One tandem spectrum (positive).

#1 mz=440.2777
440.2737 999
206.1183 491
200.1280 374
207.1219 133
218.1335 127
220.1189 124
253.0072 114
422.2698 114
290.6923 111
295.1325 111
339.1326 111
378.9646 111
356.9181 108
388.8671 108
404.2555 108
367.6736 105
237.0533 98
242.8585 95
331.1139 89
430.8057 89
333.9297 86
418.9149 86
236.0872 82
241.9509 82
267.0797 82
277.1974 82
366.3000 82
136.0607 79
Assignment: Formula candidates: C20H43NO7P+ 0.69. If right, neutral C20H42NO7P, [M+H]+. Under C20H43NO7P+: main product ions: 422.2698 C20H41NO6P+, 404.2555 C20H39NO5P+, 295.1325 C12H24O6P+, 206.1183 C12H16NO2+, 200.1280 C10H18NO3+, 136.0607 C4H10NO4+. Neutral losses: 2 H2O to 404.2555. Retention 0.6 min.

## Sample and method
Source: Homo sapiens
Mass spectrometer: impact
Study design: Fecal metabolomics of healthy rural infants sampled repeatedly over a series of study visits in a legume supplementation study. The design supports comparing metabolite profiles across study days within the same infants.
Run details: method: C18 reverse phase, ESI positive, Maxis Impact HD; clinical group: healthy; time: day 12; extract: ethanol-water (9:1); material: feces
Title: Malawi Legume Study
MassIVE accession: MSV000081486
